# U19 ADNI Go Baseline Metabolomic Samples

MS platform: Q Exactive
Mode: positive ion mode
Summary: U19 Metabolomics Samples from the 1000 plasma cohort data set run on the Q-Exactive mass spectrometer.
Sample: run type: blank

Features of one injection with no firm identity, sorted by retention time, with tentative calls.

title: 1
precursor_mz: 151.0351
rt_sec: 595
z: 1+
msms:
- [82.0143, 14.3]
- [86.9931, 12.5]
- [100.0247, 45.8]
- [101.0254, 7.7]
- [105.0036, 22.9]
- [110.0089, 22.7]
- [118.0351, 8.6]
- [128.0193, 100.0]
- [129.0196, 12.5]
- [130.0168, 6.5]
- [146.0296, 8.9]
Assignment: Reads as magnesium adduct ion (MgC5H7N2O2+). Estimated probability 0.79.

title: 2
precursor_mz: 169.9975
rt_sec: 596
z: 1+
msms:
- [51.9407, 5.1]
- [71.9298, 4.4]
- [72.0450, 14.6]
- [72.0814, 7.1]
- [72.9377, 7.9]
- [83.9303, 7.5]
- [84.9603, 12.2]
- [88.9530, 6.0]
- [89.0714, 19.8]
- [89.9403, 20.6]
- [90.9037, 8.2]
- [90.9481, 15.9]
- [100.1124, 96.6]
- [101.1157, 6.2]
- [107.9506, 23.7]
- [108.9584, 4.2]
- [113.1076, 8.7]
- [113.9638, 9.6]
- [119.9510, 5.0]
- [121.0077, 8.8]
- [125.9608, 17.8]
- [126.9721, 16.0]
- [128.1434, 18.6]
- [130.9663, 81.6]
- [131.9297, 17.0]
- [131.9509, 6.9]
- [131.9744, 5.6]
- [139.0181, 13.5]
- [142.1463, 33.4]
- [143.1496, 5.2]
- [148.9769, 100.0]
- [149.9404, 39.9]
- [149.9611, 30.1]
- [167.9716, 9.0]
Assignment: Formula: undetermined. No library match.

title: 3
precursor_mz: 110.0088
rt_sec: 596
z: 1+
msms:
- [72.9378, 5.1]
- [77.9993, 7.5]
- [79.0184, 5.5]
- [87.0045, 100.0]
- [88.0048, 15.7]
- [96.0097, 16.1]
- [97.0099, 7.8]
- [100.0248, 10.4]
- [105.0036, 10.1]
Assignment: Reads as magnesium adduct ion (MgC3H4NO2+). Estimated probability 0.94.

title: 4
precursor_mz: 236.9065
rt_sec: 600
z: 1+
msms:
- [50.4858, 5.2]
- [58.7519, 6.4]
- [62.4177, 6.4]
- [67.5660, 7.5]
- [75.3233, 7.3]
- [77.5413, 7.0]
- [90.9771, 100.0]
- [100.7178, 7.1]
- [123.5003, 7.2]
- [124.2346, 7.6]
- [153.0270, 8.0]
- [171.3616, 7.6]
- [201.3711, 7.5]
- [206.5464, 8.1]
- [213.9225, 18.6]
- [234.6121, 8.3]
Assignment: Reads as inorganic or metal-containing ion. This scan alone may not settle the call. Estimated probability 0.78.
